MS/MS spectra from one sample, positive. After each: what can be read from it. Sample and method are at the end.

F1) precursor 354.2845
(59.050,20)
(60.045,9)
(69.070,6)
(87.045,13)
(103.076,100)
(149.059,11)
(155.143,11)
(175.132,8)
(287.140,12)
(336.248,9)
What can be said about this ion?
Fragment formulas: 103.076 C5H11O2+, 59.050 C3H7O+. Ion formula probably C17H40NO6+. RT = 214 s

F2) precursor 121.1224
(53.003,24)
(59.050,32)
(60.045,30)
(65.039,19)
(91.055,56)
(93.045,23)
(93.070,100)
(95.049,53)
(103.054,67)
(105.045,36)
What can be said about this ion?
Formula: undetermined. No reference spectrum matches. RT = 214 s

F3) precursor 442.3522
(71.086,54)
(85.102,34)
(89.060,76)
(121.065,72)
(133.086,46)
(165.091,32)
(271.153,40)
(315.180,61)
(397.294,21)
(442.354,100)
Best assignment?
Ion C25H48NO5+, likely [M+NH4]+ of C25H44O5; structure open. RT = 215 s

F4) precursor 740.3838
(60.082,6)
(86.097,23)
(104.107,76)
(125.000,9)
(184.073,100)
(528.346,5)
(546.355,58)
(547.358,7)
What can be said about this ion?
Low-mass fragments fit 104.107 C5H14NO+, 86.097 C5H12N+. Commonly read as 104.107 (choline), though other structures fit. Formula: undetermined. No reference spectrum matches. RT = 215 s

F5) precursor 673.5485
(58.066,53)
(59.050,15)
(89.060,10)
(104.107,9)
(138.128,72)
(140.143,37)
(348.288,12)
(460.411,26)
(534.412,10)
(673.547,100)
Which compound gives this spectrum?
Low-mass fragments fit 140.143 C9H18N+, 138.128 C9H16N+, 104.107 C5H14NO+, 89.060 C4H9O2+, 59.050 C3H7O+. Formula: undetermined. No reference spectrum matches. RT = 215 s

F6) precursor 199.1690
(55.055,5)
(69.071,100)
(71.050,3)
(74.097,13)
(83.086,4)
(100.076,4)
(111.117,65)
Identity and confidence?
Fragment formulas: 111.117 C8H15+, 83.086 C6H11+, 69.071 C5H9+, 55.055 C4H7+. Ion C12H23O2+, likely [M+H]+ of C12H22O2; structure open. RT = 215 s

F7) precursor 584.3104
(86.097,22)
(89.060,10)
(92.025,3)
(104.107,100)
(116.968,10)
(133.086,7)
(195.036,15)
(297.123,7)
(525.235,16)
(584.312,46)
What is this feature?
Tentatively the lipid LPC 20:3 (C28H52NO7P, [M+K]+). Another ion of the same compound would help confirm this. RT = 216 s

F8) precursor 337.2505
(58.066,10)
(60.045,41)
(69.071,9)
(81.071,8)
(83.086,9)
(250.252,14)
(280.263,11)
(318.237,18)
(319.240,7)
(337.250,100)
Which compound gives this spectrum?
Low-mass fragments fit 83.086 C6H11+, 81.071 C6H9+. Formula: undetermined. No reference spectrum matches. RT = 216 s

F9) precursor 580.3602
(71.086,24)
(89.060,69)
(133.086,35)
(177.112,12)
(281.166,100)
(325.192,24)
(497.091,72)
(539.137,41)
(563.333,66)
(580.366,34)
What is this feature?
Low-mass fragments fit 133.086 C6H13O3+, 89.060 C4H9O2+, 71.086 C5H11+. Commonly read as 133.086 (polyethylene glycol unit), 89.060 (polyethylene glycol unit), though other structures fit. Formula: undetermined. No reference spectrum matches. RT = 216 s

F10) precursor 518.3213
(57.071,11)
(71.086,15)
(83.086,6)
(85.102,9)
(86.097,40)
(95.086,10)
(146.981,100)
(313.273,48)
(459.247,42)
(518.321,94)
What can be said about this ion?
Fragment formulas: 146.981 C2H5NaO4P+, 95.086 C7H11+, 86.097 C5H12N+, 85.102 C6H13+, 71.086 C5H11+, 57.071 C4H9+. Likely the lipid LPC 16:0 (C24H50NO7P, [M+Na]+). RT = 217 s

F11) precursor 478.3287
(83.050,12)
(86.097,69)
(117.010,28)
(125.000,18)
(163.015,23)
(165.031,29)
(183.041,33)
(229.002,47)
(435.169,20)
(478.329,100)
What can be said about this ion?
Peaks explained: 183.041 C5H12O5P+, 86.097 C5H12N+. Likely the lipid LPC 16:0 (C24H50NO7P, [M+H-H2O]+). RT = 217 s

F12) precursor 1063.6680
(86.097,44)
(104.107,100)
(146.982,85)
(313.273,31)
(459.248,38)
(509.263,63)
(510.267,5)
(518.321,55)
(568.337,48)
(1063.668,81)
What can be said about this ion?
Low-mass fragments fit 104.107 C5H14NO+, 86.097 C5H12N+. Commonly read as 104.107 (choline), though other structures fit. Formula: undetermined. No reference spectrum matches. RT = 218 s

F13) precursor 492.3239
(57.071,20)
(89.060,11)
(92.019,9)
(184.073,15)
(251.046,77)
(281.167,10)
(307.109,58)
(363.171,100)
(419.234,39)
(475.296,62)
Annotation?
Fragment formulas: 184.073 C5H15NO4P+, 57.071 C4H9+. Composition C28H47NO4P+; not identified further. RT = 219 s

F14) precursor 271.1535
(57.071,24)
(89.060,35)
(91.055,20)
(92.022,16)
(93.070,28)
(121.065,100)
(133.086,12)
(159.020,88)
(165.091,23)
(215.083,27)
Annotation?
Peaks explained: 121.065 C8H9O+, 89.060 C4H9O2+. [M+H]+ of C14H22O5; best candidate, uncertain: 2-[2-[2-(2-phenoxyethoxy)ethoxy]ethoxy]ethanol, OCCOCCOCCOCCOc1ccccc1. RT = 219 s.
Chance of each structure for C14H22O5 [M+H]+: 2-[2-[2-(2-phenoxyethoxy)ethoxy]ethoxy]ethanol, OCCOCCOCCOCCOc1ccccc1, p=0.69; other, p=0.31

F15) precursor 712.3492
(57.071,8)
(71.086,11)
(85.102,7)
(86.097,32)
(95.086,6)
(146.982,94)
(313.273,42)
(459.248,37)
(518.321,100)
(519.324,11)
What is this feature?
Low-mass fragments fit 95.086 C7H11+, 86.097 C5H12N+, 85.102 C6H13+, 71.086 C5H11+. Formula: undetermined. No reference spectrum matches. RT = 219 s

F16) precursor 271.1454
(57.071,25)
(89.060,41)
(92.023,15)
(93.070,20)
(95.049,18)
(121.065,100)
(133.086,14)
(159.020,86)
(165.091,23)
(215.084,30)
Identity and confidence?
Losses from the precursor: C4H8 to 215.084. Assigned ions: 215.084 C10H16O3P+, 159.020 C6H8O3P+, 93.070 C7H9+, 57.071 C4H9+. Ion C14H24O3P+, likely [M+H]+ of C14H23O3P; structure open. RT = 220 s

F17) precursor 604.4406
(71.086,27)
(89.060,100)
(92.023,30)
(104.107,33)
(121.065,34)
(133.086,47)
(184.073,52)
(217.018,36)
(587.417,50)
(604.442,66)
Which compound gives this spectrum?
Losses from the precursor: NH3 to 587.417. Low-mass fragments fit 133.086 C6H13O3+, 121.065 C8H9O+, 104.107 C5H14NO+, 89.060 C4H9O2+, 71.086 C5H11+. Commonly read as 133.086 (polyethylene glycol unit), 104.107 (choline), 89.060 (polyethylene glycol unit), though other structures fit. Formula: undetermined. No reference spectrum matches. RT = 220 s

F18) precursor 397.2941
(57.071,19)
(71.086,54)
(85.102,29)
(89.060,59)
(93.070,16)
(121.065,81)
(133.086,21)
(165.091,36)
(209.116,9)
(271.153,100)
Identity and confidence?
Assigned ions: 165.091 C10H13O2+, 121.065 C8H9O+, 71.086 C5H11+. Composition C23H41O5+; not identified further. Class: Phenol ethers. RT = 221 s

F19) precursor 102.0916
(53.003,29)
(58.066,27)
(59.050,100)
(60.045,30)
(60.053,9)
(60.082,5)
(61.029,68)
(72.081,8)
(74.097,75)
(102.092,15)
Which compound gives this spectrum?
Losses from the precursor: CO to 74.097, C3H6 to 60.045. Fragments: 74.097 C4H12N+, 60.045 C2H6NO+, 59.050 C3H7O+. Ion formula probably C5H12NO+. RT = 221 s

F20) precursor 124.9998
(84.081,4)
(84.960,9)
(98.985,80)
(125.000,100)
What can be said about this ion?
Ion formula probably C2H6O4P+. Possibly formed in the source. RT = 221 s

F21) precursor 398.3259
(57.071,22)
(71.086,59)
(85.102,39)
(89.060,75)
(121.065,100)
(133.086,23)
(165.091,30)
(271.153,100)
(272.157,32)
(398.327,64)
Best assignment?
Fragments: 165.091 C10H13O2+, 121.065 C8H9O+, 85.102 C6H13+, 71.086 C5H11+. Ion C23H44NO4+, likely [M+NH4]+ of C23H40O4; structure open. Class: Phenol ethers. RT = 222 s

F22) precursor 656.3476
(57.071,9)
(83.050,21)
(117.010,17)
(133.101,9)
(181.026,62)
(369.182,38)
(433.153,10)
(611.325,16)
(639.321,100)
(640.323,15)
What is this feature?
Low-mass fragments fit 133.101 C10H13+, 83.050 C5H7O+. Formula: undetermined. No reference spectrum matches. RT = 222 s

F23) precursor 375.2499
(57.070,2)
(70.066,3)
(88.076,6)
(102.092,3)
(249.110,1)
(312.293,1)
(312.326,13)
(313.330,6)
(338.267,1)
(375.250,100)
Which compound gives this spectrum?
Low-mass fragments fit 102.092 C5H12NO+, 88.076 C4H10NO+, 70.066 C4H8N+, 57.070 C4H9+. Commonly read as 70.066 (proline immonium), though other structures fit. Formula: undetermined. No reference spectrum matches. RT = 222 s

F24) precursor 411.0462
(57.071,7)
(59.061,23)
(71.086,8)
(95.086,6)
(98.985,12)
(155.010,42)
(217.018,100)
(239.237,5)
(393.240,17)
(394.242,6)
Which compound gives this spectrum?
Low-mass fragments fit 95.086 C7H11+, 71.086 C5H11+. Ranked ion formulas (unconfirmed): C11H17N4O9P2+, score 0.32. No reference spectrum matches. RT = 223 s

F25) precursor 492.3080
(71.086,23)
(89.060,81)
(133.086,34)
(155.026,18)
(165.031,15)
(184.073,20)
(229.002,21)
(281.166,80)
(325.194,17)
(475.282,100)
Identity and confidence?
Losses from the precursor: NH3 to 475.282. Low-mass fragments fit 89.060 C4H9O2+, 71.086 C5H11+. Commonly read as 89.060 (polyethylene glycol unit), though other structures fit. Formula: undetermined. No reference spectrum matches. RT = 223 s

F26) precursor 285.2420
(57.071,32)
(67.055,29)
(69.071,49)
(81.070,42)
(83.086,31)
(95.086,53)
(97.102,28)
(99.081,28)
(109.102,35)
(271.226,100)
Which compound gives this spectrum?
Assigned ions: 95.086 C7H11+, 69.071 C5H9+. Ion C17H33O3+, likely [M+H]+ of C17H32O3; structure open. RT = 223 s.
Chance of each structure for C17H32O3 [M+H]+: methyl 12-oxohexadecanoate, CCCCC(=O)CCCCCCCCCCC(=O)OC, p=0.10; methyl 11-oxohexadecanoate, CCCCCC(=O)CCCCCCCCCC(=O)OC, p=0.03; other, p=0.87

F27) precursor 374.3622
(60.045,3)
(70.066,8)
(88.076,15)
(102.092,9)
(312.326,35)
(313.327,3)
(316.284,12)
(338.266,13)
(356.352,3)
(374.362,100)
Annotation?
Assigned ions: 356.352 C22H46NO2+, 102.092 C5H12NO+, 88.076 C4H10NO+, 70.066 C4H8N+. Composition C22H48NO3+; not identified further. RT = 225 s

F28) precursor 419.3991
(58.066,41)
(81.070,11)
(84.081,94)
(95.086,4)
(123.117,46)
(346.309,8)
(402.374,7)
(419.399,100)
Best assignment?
Ion formula probably C27H51N2O+. RT = 225 s.
Chance of each structure for C27H50N2O [M+H]+: CCCCCC=CCC=CCCCCCCCC(=O)NC1CC(C)(C)NC(C)(C)C1 (in silico), p=0.16; other, p=0.84

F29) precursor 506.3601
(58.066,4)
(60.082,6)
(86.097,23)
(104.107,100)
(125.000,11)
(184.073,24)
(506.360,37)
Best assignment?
Peaks explained: 184.073 C5H15NO4P+, 104.107 C5H14NO+, 86.097 C5H12N+. Likely the lipid LPC O-18:2 (C26H52NO6P, [M+H]+). RT = 226 s

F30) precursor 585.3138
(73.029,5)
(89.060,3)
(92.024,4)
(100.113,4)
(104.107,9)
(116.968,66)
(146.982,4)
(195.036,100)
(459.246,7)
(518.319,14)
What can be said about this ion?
Ion formula probably C28H51NaO9P+. Another ion of the same compound would help confirm this. RT = 227 s

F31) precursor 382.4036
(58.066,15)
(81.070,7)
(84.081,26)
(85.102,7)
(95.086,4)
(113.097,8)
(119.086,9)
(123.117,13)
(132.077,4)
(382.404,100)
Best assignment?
Peaks explained: 84.081 C5H10N+, 58.066 C3H8N+. Ion formula probably C25H52NO+. RT = 227 s

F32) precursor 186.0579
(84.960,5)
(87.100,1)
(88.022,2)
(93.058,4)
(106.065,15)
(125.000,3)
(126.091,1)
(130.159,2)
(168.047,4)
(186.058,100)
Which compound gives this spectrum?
Losses from the precursor: H2O to 168.047. Ion formula probably C8H12NO2S+. The call may need more than this one scan. RT = 227 s

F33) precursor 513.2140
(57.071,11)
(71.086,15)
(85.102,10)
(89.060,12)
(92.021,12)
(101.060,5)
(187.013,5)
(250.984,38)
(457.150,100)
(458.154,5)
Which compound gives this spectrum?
Ion formula probably C23H40NaO7P2+. Another ion of the same compound would help confirm this. RT = 228 s

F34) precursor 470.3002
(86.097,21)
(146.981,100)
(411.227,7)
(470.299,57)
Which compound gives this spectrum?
Ion formula probably C23H46NNaO5P+. Another ion of the same compound would help confirm this. RT = 228 s

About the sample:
Species: Homo sapiens
MS platform: Q-Exactive MS
Study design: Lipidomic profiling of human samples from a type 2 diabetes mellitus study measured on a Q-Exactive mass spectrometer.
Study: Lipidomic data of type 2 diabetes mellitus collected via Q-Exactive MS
